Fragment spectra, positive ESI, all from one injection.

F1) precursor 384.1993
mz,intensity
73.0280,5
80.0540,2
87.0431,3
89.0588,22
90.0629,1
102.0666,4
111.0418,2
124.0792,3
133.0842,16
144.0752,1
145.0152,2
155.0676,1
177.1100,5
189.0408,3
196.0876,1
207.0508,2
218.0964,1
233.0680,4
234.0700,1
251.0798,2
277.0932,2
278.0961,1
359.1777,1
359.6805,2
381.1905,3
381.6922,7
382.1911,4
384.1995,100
Fragments with one fitting formula: 89.0588 C4H9O2+, 87.0431 C4H7O2+, 73.0280 C3H5O2+. Often a marker: 89.0588 (polyethylene glycol unit); isomers are possible. Retention 2.7 min.

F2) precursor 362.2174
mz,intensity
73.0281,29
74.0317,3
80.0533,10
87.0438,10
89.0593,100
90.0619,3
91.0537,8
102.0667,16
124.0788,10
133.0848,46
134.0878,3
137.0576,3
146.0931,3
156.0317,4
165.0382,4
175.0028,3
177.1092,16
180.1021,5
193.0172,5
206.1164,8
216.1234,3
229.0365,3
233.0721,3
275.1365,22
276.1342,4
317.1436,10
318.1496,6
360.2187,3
Tentative formulas, best first: C17H32NO7+ (69% of fragment height). Under C17H32NO7+: peaks explained: 180.1021 C10H14NO2+, 133.0848 C6H13O3+, 91.0537 C7H7+, 89.0593 C4H9O2+, 87.0438 C4H7O2+, 73.0281 C3H5O2+. Retention 2.7 min.

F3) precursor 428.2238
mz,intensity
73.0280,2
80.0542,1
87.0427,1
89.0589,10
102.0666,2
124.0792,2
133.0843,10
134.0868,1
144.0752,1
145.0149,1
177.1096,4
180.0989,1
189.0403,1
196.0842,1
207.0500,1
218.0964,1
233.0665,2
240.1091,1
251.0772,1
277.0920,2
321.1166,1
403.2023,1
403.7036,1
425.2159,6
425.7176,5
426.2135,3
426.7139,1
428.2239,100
Fragments with one fitting formula: 89.0589 C4H9O2+, 87.0427 C4H7O2+, 73.0280 C3H5O2+. Often a marker: 89.0589 (polyethylene glycol unit); isomers are possible. Retention 2.7 min.

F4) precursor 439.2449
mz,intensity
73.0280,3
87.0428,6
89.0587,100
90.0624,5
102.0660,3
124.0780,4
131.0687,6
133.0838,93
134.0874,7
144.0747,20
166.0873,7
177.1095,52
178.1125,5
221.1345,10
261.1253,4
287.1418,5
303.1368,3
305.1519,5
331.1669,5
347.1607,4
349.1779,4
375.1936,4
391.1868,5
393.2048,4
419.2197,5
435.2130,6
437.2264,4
Fragments with one fitting formula: 89.0587 C4H9O2+, 87.0428 C4H7O2+. Often a marker: 89.0587 (polyethylene glycol unit); isomers are possible. Retention 2.7 min.

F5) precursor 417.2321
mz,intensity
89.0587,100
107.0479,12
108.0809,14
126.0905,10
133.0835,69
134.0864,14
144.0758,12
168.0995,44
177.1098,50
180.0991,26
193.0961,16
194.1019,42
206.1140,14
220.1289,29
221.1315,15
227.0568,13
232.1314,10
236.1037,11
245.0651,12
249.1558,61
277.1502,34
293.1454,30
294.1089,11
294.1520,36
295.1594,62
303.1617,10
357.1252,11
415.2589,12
Fragments with one fitting formula: 144.0758 C5H10N3O2+, 108.0809 C7H10N+, 89.0587 C4H9O2+. Often a marker: 89.0587 (polyethylene glycol unit); isomers are possible. Retention 2.8 min.

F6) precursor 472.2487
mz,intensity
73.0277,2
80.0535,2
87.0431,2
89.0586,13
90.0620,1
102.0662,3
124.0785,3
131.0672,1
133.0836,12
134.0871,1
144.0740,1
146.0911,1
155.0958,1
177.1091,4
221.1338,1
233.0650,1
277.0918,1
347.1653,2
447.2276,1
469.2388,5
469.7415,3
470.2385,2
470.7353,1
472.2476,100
Fragments with one fitting formula: 89.0586 C4H9O2+, 87.0431 C4H7O2+, 73.0277 C3H5O2+. Often a marker: 89.0586 (polyethylene glycol unit); isomers are possible. Retention 2.8 min.

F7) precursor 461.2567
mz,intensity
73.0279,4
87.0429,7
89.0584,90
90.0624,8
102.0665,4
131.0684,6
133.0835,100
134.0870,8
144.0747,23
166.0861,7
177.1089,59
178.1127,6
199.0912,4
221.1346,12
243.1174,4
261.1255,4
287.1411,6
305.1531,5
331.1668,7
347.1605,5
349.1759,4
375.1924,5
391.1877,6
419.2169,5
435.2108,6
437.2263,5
Fragments with one fitting formula: 89.0584 C4H9O2+, 87.0429 C4H7O2+. Often a marker: 89.0584 (polyethylene glycol unit); isomers are possible. Retention 2.8 min.

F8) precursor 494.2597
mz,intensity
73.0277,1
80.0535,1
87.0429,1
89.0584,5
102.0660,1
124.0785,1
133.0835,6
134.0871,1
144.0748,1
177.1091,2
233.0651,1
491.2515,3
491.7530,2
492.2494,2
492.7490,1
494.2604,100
Fragments with one fitting formula: 89.0584 C4H9O2+, 87.0429 C4H7O2+, 73.0277 C3H5O2+. Often a marker: 89.0584 (polyethylene glycol unit); isomers are possible. Retention 2.8 min.

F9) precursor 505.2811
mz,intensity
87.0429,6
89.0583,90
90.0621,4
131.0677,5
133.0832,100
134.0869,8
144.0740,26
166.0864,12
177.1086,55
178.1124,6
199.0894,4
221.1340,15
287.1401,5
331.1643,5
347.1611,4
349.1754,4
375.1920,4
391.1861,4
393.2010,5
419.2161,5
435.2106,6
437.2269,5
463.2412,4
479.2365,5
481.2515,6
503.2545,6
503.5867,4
Ion formula C21H45O13+; adduct and structure open. Much of the strong signal is not assigned to this ion. Retention 2.8 min.

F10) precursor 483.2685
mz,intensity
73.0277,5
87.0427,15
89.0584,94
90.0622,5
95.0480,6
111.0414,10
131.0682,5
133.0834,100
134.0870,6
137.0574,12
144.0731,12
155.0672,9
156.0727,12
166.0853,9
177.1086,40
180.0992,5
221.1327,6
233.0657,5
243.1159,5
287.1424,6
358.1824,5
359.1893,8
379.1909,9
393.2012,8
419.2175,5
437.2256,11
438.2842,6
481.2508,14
Losses from the precursor: C2H6O to 437.2256. Fragments with one fitting formula: 89.0584 C4H9O2+, 87.0427 C4H7O2+, 73.0277 C3H5O2+. Often a marker: 89.0584 (polyethylene glycol unit); isomers are possible. Retention 2.8 min.

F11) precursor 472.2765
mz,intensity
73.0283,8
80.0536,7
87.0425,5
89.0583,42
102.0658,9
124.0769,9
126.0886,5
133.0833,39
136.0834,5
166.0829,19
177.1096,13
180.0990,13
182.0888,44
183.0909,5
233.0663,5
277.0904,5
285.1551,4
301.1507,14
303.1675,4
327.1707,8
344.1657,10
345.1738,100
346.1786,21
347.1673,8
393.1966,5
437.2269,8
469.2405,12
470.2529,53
Fragments with one fitting formula: 124.0769 C7H10NO+, 89.0583 C4H9O2+, 73.0283 C3H5O2+. Often a marker: 89.0583 (polyethylene glycol unit); isomers are possible. Retention 2.8 min.

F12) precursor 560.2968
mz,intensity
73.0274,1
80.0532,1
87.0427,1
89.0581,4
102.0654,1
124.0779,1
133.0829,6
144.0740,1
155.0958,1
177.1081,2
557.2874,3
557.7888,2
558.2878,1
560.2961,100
Fragments with one fitting formula: 102.0654 C3H8N3O+, 87.0427 C4H7O2+, 73.0274 C3H5O2+. Retention 2.8 min.

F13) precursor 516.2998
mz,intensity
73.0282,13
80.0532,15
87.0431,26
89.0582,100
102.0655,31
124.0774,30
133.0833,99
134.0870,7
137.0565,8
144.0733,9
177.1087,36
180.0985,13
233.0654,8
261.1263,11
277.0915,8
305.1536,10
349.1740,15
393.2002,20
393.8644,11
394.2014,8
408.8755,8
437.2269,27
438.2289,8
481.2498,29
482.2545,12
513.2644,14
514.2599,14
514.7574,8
Fragments with one fitting formula: 87.0431 C4H7O2+, 73.0282 C3H5O2+. Retention 2.8 min.

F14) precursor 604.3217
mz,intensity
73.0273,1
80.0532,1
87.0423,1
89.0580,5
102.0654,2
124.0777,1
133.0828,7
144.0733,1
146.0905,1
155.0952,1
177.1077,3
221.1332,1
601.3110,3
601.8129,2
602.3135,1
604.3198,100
Fragments with one fitting formula: 102.0654 C3H8N3O+, 73.0273 C3H5O2+. Retention 2.8 min.

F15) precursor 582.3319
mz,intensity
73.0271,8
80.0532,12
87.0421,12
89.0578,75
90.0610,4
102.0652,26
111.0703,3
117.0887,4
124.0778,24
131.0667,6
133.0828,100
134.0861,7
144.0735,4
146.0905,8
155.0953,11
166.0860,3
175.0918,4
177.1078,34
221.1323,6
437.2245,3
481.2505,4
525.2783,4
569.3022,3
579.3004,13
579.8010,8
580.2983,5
Fragments with one fitting formula: 102.0652 C3H8N3O+, 73.0271 C3H5O2+. Retention 2.8 min.

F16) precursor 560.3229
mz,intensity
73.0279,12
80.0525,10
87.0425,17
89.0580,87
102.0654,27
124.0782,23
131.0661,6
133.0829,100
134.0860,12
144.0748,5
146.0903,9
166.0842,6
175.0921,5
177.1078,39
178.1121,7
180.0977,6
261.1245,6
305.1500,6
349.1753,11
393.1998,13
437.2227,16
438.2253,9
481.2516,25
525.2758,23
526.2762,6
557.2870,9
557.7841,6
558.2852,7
Fragments with one fitting formula: 102.0654 C3H8N3O+, 73.0279 C3H5O2+. Retention 2.9 min.

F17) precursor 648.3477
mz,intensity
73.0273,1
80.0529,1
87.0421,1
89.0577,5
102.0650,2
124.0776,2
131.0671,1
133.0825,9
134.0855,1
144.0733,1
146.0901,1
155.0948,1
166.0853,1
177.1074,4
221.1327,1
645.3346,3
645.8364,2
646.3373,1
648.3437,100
Fragments with one fitting formula: 102.0650 C3H8N3O+, 73.0273 C3H5O2+. Retention 2.9 min.

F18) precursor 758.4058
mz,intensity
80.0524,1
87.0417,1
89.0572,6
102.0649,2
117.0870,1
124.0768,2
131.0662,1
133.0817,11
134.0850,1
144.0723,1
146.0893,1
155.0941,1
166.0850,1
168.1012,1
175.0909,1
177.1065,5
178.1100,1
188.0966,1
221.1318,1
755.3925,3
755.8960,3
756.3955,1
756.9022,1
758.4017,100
Fragments with one fitting formula: 124.0768 C7H10NO+, 102.0649 C3H8N3O+. Retention 2.9 min.

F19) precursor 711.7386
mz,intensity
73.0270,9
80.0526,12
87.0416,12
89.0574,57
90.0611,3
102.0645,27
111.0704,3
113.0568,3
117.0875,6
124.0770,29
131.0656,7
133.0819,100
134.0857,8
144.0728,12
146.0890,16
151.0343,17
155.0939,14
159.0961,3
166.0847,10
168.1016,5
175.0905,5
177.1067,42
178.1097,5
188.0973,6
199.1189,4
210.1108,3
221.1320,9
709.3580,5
Fragments with one fitting formula: 124.0770 C7H10NO+, 73.0270 C3H5O2+. Retention 3.1 min.

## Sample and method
Sample metadata: blank injection
